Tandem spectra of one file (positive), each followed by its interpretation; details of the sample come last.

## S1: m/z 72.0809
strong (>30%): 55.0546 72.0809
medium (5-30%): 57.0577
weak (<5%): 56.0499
The ion is C4H10N+. May be an in-source fragment. Estimated probability 1.00. Retention time: 11.8 min. CE 30.
Annotated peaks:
55.0546 C4H7+ loss of NH3
56.0499 C3H6N+ loss of CH4
72.0809 C4H10N+ precursor

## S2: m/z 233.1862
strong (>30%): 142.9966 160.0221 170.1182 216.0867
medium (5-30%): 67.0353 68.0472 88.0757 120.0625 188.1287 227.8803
Best ion formula, uncertain: C11H25N2O3+. Some main peaks are unassigned, so the spectrum may be mixed. Retention time: 11.8 min. CE 30.

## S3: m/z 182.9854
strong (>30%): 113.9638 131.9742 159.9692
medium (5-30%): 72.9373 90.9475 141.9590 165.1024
Likely inorganic or metal-containing ion. Estimated probability 0.80. Retention time: 11.8 min. CE 30.

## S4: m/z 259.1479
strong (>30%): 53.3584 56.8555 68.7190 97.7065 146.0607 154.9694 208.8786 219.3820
Likely inorganic or metal-containing ion. A better scan would help confirm this. Estimated probability 0.78. Retention time: 11.8 min. CE 30.

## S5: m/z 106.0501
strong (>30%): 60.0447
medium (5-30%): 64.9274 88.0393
[M+H]+ of C3H7NO3; best candidate, uncertain: SERINE, NC(CO)C(=O)O. Estimated probability 0.62. Retention time: 11.8 min. CE 30.
Chance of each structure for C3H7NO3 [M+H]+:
0.62 SERINE, NC(CO)C(=O)O
0.38 none of these
Annotated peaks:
60.0447 C2H6NO+ loss of CH2O2
88.0393 C3H6NO2+ loss of H2O

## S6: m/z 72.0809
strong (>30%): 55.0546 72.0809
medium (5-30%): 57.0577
The ion is C4H10N+. May be an in-source fragment. Estimated probability 1.00. Retention time: 11.9 min. CE 30.
Annotated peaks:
55.0546 C4H7+ loss of NH3
72.0809 C4H10N+ precursor

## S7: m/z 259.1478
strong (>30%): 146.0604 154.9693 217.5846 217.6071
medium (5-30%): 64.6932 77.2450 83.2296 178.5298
Likely inorganic or metal-containing ion. A better scan would help confirm this. Estimated probability 0.78. Retention time: 11.9 min. CE 30.

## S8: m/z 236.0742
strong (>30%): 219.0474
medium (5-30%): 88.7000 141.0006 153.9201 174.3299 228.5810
The ion is C12H14NO2S+. Estimated probability 1.00. Retention time: 11.9 min. CE 30.
Annotated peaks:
141.0006 C6H5O2S+ loss of C6H9N
219.0474 C12H11O2S+ loss of NH3

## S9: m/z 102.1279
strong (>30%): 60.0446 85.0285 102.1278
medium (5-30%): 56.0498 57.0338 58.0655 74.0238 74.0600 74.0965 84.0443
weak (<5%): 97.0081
The ion is C6H16N+. The spectrum may be mixed. Retention time: 11.9 min. CE 30.

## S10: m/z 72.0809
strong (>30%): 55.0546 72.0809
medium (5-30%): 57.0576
The ion is C4H10N+. May be an in-source fragment. Estimated probability 1.00. Retention time: 11.9 min. CE 30.
Annotated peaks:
55.0546 C4H7+ loss of NH3
72.0809 C4H10N+ precursor

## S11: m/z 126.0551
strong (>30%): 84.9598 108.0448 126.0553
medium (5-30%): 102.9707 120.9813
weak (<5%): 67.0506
The ion is C6H8NO2+. Some main peaks are unassigned, so the spectrum may be mixed. The spectrum may be mixed. Retention time: 11.9 min. CE 30.

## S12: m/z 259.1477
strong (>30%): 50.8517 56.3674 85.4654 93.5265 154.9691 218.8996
Likely inorganic or metal-containing ion. A better scan would help confirm this. Estimated probability 0.78. Retention time: 11.9 min. CE 30.

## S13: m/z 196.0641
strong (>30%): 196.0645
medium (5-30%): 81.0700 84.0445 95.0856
Likely MES, O=S(=O)(O)CCN1CCOCC1 (C6H13NO4S, [M+H]+). A better scan would help confirm this. Estimated probability 0.88. The spectrum may be mixed. Retention time: 11.9 min. CE 30.
Chance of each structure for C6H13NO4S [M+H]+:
0.88 MES, O=S(=O)(O)CCN1CCOCC1
0.12 none of these
Annotated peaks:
81.0700 C6H9+
84.0445 C4H6NO+
196.0645 C6H14NO4S+ precursor

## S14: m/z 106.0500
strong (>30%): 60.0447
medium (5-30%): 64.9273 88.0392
[M+H]+ of C3H7NO3; best candidate, uncertain: SERINE, NC(CO)C(=O)O. Estimated probability 0.62. Retention time: 12.0 min. CE 30.
Chance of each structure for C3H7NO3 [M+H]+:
0.62 SERINE, NC(CO)C(=O)O
0.38 none of these
Annotated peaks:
60.0447 C2H6NO+ loss of CH2O2
88.0392 C3H6NO2+ loss of H2O

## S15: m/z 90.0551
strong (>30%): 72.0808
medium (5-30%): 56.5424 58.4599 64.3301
The ion is C3H8NO2+. A better scan would help confirm this. Some main peaks are unassigned, so the spectrum may be mixed. Retention time: 12.0 min. CE 30.

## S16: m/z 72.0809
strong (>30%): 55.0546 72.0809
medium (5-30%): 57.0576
The ion is C4H10N+. May be an in-source fragment. Estimated probability 1.00. Retention time: 12.0 min. CE 30.
Annotated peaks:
55.0546 C4H7+ loss of NH3
72.0809 C4H10N+ precursor

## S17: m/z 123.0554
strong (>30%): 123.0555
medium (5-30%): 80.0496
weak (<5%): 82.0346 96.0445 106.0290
Likely Nicotinamide, NC(=O)c1cccnc1 (C6H6N2O, [M+H]+). Class: Pyridines and derivatives. Estimated probability 0.75. Retention time: 12.0 min. CE 30.
Chance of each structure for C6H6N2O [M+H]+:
0.75 Nicotinamide, NC(=O)c1cccnc1
0.25 none of these
Annotated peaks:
80.0496 C5H6N+ loss of HNCO
96.0445 C5H6NO+ loss of HCN
106.0290 C6H4NO+ loss of NH3
123.0555 C6H7N2O+ precursor

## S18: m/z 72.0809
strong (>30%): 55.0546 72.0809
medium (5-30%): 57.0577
The ion is C4H10N+. May be an in-source fragment. Estimated probability 1.00. Retention time: 12.1 min. CE 30.
Annotated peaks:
55.0546 C4H7+ loss of NH3
72.0809 C4H10N+ precursor

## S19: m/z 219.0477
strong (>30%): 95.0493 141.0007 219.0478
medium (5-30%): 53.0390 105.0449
Likely Diphenylsulfone, O=S(=O)(c1ccccc1)c1ccccc1 (C12H10O2S, [M+H]+). Estimated probability 0.90. Retention time: 12.1 min. CE 30.
Chance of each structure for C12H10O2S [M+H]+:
0.90 Diphenylsulfone, O=S(=O)(c1ccccc1)c1ccccc1
0.10 none of these
Annotated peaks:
53.0390 C4H5+
95.0493 C6H7O+
141.0007 C6H5O2S+ loss of C6H6
219.0478 C12H11O2S+ precursor

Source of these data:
Source: Arabidopsis thaliana
Acquired on: Thermo Q Exactive HF hybrid Orbitrap
Method: HILIC amide, positive mode
Material: plant tissue
Study: Arabidopsis Nit1 knockout metabolomics
